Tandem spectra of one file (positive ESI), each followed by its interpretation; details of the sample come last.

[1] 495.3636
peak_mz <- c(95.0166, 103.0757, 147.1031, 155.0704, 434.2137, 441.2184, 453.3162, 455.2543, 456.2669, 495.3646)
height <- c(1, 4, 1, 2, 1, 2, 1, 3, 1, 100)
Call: Ion formula probably C27H52NaO6+. This ion alone may not settle the call. Observed at 9.0 min.

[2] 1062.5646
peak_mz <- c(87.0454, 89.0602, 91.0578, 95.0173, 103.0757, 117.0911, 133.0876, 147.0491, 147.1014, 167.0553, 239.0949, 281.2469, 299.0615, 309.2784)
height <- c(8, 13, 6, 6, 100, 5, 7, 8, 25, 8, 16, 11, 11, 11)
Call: Fragments with one fitting formula: 89.0602 C4H9O2+, 87.0454 C4H7O2+. Observed at 9.6 min.

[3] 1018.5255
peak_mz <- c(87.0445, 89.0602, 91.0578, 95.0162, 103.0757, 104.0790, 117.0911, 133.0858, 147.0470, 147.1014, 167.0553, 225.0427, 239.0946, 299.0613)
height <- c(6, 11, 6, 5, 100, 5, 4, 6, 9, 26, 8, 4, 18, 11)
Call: Fragments with one fitting formula: 89.0602 C4H9O2+, 87.0445 C4H7O2+. Observed at 9.6 min.

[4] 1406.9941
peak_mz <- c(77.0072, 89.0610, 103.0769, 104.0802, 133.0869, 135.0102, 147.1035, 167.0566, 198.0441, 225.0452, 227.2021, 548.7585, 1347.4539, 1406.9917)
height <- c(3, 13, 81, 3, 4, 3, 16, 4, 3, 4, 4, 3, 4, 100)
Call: Fragments with one fitting formula: 103.0769 C5H11O2+, 89.0610 C4H9O2+. Observed at 10.1 min.

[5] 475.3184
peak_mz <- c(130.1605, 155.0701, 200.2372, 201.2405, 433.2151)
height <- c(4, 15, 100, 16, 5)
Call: Tentative formulas, best first: C27H43N2O5+ 0.16. Observed at 10.9 min.

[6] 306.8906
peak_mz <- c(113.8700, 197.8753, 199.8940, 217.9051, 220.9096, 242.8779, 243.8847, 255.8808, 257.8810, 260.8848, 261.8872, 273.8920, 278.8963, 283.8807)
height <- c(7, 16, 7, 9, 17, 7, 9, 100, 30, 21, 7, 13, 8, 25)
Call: Reads as inorganic or metal-containing ion. Estimated probability 0.80. Observed at 11.0 min.

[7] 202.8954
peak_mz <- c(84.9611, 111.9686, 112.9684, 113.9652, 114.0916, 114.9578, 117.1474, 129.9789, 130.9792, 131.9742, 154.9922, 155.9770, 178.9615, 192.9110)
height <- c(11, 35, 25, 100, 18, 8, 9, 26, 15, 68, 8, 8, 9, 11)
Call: Reads as inorganic or metal-containing ion. Estimated probability 0.80. Observed at 11.0 min.

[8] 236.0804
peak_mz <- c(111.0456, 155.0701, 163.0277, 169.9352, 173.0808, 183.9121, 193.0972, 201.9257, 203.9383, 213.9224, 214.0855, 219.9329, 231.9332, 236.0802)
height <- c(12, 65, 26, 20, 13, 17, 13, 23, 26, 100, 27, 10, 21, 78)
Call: Fragments with one fitting formula: 111.0456 C6H7O2+. Observed at 11.1 min.

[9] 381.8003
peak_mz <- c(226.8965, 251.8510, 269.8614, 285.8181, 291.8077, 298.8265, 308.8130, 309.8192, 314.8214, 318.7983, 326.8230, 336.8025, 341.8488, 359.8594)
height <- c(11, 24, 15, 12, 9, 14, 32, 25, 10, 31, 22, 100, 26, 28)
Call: Reads as inorganic or metal-containing ion. Estimated probability 0.80. Observed at 11.2 min.

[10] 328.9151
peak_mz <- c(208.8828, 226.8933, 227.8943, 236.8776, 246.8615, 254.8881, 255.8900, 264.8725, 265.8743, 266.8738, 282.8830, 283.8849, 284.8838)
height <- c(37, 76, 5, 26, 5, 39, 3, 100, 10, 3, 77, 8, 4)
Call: Reads as inorganic or metal-containing ion. Estimated probability 0.80. Observed at 11.3 min.

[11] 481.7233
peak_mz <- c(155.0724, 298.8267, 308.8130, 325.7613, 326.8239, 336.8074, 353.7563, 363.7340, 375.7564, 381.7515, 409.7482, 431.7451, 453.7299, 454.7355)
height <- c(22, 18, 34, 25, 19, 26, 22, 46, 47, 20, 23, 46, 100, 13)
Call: Reads as inorganic or metal-containing ion. Estimated probability 0.80. Observed at 11.3 min.

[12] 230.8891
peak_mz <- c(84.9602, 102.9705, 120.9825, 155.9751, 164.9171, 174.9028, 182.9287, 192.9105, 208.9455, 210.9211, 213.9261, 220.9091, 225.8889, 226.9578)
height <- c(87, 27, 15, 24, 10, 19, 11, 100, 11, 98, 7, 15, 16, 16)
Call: Reads as inorganic or metal-containing ion. Estimated probability 0.80. Observed at 11.6 min.

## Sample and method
Source: Homo sapiens
Instrument: Q Exactive
Study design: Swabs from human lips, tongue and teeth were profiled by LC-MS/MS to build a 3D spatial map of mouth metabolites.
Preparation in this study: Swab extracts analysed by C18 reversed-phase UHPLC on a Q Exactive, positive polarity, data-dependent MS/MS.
Material: mouth swab
Method: C18 RP-UHPLC, Q Exactive, positive mode
Project: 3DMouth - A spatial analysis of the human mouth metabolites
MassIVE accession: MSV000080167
